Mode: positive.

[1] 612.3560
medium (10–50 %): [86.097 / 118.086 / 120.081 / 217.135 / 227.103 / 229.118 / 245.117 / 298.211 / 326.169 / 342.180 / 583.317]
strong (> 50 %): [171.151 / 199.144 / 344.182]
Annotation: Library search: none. Formula: undetermined. Small ions: 120.081 C8H10N+, 118.086 C5H12NO2+, 86.097 C5H12N+. Commonly read as 120.081 (phenylalanine immonium), 86.097 (leucine or isoleucine immonium), though other structures fit. Retention time: 2.9 min.

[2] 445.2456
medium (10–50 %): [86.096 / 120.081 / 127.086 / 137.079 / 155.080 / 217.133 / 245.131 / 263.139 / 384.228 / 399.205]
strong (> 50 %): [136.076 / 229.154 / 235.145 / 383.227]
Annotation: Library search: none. Formula: undetermined. Neutral losses: C2H6O to 399.205. Small ions: 136.076 C8H10NO+, 120.081 C8H10N+, 86.096 C5H12N+. Commonly read as 136.076 (tyrosine immonium), 120.081 (phenylalanine immonium), 86.096 (leucine or isoleucine immonium), though other structures fit. Retention time: 2.8 min.

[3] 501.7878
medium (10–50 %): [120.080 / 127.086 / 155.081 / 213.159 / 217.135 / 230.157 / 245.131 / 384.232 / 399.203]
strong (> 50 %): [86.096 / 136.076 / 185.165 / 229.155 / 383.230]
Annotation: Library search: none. Formula: undetermined. Small ions: 136.076 C8H10NO+, 86.096 C5H12N+. Commonly read as 136.076 (tyrosine immonium), 86.096 (leucine or isoleucine immonium), though other structures fit. Retention time: 2.8 min.

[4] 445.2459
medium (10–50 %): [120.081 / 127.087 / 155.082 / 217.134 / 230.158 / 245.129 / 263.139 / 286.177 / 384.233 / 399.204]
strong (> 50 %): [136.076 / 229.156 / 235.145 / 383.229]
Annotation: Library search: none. Formula: undetermined. Neutral losses: C2H6O to 399.204. Small ions: 127.087 C6H11N2O+, 120.081 C8H10N+. Commonly read as 120.081 (phenylalanine immonium), though other structures fit. Retention time: 2.8 min.

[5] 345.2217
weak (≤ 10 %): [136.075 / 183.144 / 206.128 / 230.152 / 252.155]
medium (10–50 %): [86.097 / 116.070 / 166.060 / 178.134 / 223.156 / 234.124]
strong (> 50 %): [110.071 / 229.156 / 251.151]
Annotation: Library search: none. Formula: undetermined. Small ions: 116.070 C5H10NO2+, 86.097 C5H12N+. Commonly read as 86.097 (leucine or isoleucine immonium), though other structures fit. Retention time: 2.7 min.

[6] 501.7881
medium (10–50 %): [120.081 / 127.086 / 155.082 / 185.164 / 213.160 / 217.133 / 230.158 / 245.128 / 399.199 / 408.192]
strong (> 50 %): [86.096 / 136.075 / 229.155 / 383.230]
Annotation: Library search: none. Formula: undetermined. Small ions: 120.081 C8H10N+, 86.096 C5H12N+. Commonly read as 120.081 (phenylalanine immonium), 86.096 (leucine or isoleucine immonium), though other structures fit. Retention time: 2.9 min.

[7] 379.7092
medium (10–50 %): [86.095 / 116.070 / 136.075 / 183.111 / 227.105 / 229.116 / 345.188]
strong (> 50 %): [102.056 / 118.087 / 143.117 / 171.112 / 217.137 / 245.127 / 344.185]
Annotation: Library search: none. Formula: undetermined. Small ions: 118.087 C5H12NO2+, 116.070 C5H10NO2+, 86.095 C5H12N+. Commonly read as 86.095 (leucine or isoleucine immonium), though other structures fit. Retention time: 2.7 min.

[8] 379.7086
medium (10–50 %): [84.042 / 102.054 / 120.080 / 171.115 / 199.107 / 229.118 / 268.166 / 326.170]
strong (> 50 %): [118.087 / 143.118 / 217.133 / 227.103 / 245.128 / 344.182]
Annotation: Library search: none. Formula: undetermined. Small ions: 118.087 C5H12NO2+, 102.054 C4H8NO2+. Retention time: 2.7 min.

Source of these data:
Organism listed for the study: Homo sapiens
Mass spectrometer: maXis
Run details: material: culture supernatant; setting: anaerobic; method: C18 reverse phase, positive ESI, maXis Impact HD; medium: reinforced clostridial medium; strain: Lachnospiraceae sp. F0167; extract: SPE, 100% methanol elution
Data set: HMP cultures full set
Tags: bacteria, cultures, gut
MassIVE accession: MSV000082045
